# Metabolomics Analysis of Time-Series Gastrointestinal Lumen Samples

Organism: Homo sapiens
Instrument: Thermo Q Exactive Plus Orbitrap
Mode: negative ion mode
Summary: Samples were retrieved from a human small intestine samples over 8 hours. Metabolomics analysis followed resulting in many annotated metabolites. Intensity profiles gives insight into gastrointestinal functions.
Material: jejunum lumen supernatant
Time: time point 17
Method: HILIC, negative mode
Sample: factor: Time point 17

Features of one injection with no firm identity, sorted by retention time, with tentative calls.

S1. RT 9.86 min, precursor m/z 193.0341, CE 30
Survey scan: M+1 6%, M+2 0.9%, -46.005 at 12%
high, above 33% of base peak: [59.012 [C2H3O2-], 72.992 [C2HO3-], 85.028 [C4H5O2-], 90.932, 113.023 [C5H5O3-]]
mid, 8-33%: [71.012 [C3H3O2-], 73.028 [C3H5O2-], 101.023 [C4H5O3-], 146.922]
low, below 8%: [89.023 [C3H5O3-], 89.925, 95.012 [C5H3O2-], 102.932, 103.002 [C3H3O4-], 131.033 [C5H7O4-], 193.036]
Annotation: Composition C6H9O7-; not identified further. Likely class: Organooxygen compounds.

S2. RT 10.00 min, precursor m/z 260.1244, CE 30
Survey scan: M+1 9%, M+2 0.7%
high, above 33% of base peak: [145.097 [C6H13N2O2-], 242.113 [C10H16N3O4-]]
mid, 8-33%: [113.034 [C4H5N2O2-], 156.113 [C7H14N3O-], 225.088 [C10H13N2O4-]]
low, below 8%: [109.015, 181.097 [C9H13N2O2-], 198.123 [C9H16N3O2-]]
Annotation: [M-H]- of C10H19N3O5; probably Alpha-Aspartyl-lysine, NCCCCC(NC(=O)C(N)CC(=O)O)C(=O)O or a near isomer.
Ranked candidates for C10H19N3O5 [M-H]-: Alpha-Aspartyl-lysine, NCCCCC(NC(=O)C(N)CC(=O)O)C(=O)O: 0.77; other: 0.23

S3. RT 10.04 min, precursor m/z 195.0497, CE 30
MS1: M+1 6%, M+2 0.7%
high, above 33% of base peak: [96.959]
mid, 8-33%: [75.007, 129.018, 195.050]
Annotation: Composition C6H11O7-; not identified further. Some main peaks are unassigned, so the spectrum may be mixed.

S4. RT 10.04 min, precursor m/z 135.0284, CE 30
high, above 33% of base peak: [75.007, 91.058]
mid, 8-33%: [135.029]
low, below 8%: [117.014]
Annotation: Composition C4H7O5-; not identified further. A better scan would help confirm this. The spectrum may be mixed.

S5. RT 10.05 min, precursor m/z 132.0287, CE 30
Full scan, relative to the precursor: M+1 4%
high, above 33% of base peak: [88.039 [C3H6NO2-]]
mid, 8-33%: [60.618, 81.010, 83.746, 97.648, 116.156]
Annotation: Tentative composition C4H6NO4-.
Ranked candidates for C4H7NO4 [M-H]-: Aspartic acid, NC(CC(=O)O)C(=O)O: 0.32; other: 0.68

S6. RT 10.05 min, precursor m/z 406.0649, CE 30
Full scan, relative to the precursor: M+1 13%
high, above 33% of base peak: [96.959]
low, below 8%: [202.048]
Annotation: Reads as inorganic or metal-containing ion.

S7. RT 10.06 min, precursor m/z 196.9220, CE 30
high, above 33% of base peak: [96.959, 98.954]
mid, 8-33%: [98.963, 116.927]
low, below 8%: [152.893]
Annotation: Reads as inorganic or metal-containing ion.

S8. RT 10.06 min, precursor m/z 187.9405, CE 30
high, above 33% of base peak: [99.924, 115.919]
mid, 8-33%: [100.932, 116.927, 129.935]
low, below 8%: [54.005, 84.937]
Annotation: Reads as inorganic or metal-containing ion.

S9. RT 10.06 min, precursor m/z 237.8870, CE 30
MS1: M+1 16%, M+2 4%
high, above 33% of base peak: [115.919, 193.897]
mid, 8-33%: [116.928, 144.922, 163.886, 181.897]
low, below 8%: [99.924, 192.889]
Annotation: Reads as inorganic or metal-containing ion.

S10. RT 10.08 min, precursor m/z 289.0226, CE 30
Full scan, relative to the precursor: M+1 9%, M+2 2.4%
high, above 33% of base peak: [96.958 [HO4S-]]
low, below 8%: [68.727, 94.535, 107.797, 191.055 [C7H11O6-]]
Annotation: Tentative composition C7H13O10S-.

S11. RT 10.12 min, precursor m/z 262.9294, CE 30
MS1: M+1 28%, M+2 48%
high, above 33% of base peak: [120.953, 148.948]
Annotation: Reads as inorganic or metal-containing ion.

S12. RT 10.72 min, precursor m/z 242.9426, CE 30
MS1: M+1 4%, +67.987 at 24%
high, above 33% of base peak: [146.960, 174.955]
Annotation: Reads as inorganic or metal-containing ion.

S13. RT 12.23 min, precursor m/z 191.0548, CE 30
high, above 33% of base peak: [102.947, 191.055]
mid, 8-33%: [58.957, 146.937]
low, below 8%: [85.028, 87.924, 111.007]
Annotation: Composition C7H11O6-; not identified further. Some main peaks are unassigned, so the spectrum may be mixed. The spectrum may be mixed.

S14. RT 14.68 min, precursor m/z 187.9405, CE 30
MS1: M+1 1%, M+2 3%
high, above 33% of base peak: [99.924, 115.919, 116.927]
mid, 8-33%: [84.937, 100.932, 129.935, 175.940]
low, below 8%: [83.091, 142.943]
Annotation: Reads as inorganic or metal-containing ion.

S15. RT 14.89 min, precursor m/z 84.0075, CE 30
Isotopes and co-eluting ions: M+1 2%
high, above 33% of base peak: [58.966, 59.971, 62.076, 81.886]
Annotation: Reads as inorganic or metal-containing ion.
